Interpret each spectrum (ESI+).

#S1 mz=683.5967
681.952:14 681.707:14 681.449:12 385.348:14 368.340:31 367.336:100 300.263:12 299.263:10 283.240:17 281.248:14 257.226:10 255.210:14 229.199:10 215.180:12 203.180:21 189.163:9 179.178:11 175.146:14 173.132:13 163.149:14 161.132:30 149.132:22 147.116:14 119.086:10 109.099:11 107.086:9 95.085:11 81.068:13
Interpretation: Ion formula probably C45H79O4+. Likely class: Steroids and steroid derivatives. (p = 0.60). Elutes at 9.2 min.
Fragment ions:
- 95.085 C7H11+
- 107.086 C8H11+
- 119.086 C9H11+
- 147.116 C11H15+
- 149.132 C11H17+
- 161.132 C12H17+
- 163.149 C12H19+
- 173.132 C13H17+
- 189.163 C14H21+
- 203.180 C15H23+
- 215.180 C16H23+
- 257.226 C19H29+
- 281.248 C18H33O2+
- 367.336 C27H43+

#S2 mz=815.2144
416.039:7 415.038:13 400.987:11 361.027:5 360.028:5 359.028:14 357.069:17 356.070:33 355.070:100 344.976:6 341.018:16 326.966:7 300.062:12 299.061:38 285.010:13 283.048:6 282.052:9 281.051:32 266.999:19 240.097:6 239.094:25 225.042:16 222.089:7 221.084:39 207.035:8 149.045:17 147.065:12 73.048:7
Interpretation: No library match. Formula: undetermined. Fragments with one fitting formula: 149.045 C5H9O5+, 147.065 C6H11O4+. Elutes at 9.2 min.

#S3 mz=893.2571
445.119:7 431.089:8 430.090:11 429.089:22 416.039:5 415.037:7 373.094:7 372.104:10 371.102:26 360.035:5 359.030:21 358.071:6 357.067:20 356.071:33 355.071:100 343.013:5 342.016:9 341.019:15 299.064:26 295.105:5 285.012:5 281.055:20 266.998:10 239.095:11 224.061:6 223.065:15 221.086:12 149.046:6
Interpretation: Reads as siloxane background ion. (p = 0.95). Elutes at 9.2 min.

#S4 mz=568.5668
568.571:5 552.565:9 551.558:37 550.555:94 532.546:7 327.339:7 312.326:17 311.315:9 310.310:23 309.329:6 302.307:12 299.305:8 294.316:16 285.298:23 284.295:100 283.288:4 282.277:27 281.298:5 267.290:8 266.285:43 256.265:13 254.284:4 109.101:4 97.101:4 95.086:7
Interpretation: Likely the lipid Cer 36:0;O2 (C36H73NO3, [M+H]+). (p = 0.87). Elutes at 9.2 min.
Fragment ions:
- 95.086 C7H11+
- 97.101 C7H13+
- 109.101 C8H13+
- 254.284 C17H36N+
- 266.285 C18H36N+
- 284.295 C18H38NO+
- 294.316 C20H40N+
- 310.310 C20H40NO+
- 312.326 C20H42NO+
- 532.546 C36H70NO+ (2 H2O lost)
- 550.555 C36H72NO2+ (H2O lost)
- 568.571 C36H74NO3+ precursor

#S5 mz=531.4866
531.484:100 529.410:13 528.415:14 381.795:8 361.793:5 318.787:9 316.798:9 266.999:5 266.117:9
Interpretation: Ion formula C32H64N2NaO2+; adduct and structure open. Another ion of the same compound would help confirm this. Elutes at 9.4 min.

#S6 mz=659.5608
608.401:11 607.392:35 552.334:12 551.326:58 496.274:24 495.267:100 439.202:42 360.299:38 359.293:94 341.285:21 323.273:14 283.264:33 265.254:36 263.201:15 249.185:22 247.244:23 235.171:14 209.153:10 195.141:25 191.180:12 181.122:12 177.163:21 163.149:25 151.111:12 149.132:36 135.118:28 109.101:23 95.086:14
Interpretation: Ion formula probably C42H75O5+. This scan alone may not settle the call. Elutes at 9.5 min.

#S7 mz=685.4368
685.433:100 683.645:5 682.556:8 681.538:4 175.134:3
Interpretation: Ion formula C42H63NaO4P+; adduct and structure open. Another ion of the same compound would help confirm this. Elutes at 9.5 min.

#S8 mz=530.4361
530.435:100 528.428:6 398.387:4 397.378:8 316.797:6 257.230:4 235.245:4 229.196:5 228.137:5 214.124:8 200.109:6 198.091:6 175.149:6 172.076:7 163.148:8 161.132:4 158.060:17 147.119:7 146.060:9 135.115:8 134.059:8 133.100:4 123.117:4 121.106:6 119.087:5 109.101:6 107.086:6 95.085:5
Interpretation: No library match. Formula: undetermined. Fragments with one fitting formula: 123.117 C9H15+, 109.101 C8H13+. Elutes at 9.7 min.

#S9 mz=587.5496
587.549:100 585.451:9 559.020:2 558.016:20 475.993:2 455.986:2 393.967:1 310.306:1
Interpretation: Ion formula C36H72N2NaO2+; adduct and structure open. Another ion of the same compound would help confirm this. Elutes at 9.7 min.

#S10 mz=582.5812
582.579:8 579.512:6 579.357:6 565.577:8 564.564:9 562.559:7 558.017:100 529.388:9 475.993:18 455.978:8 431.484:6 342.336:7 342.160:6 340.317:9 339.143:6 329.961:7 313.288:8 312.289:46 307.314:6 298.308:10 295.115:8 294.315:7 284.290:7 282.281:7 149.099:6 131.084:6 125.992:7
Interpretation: Ion formula C37H76NO3+; adduct and structure open. This scan alone may not settle the call. Some main peaks are unassigned, so the spectrum may be mixed. Elutes at 9.8 min.

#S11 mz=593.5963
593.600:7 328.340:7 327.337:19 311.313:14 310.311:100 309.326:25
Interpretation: Likely CCCCCCCCCCCCCCCCCC(=O)NCCNC(=O)CCCCCCCCCCCCCCCCC or a close isomer (C38H76N2O2, [M+H]+). Likely class: Fatty Acyls. (p = 0.75). Elutes at 9.9 min.
Fragment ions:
- 309.326 C20H41N2+
- 310.311 C20H40NO+
- 327.337 C20H43N2O+
- 593.600 C38H77N2O2+ precursor
Ranked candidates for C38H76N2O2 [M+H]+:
- CCCCCCCCCCCCCCCCCC(=O)NCCNC(=O)CCCCCCCCCCCCCCCCC (0.75)
- not listed (0.25)
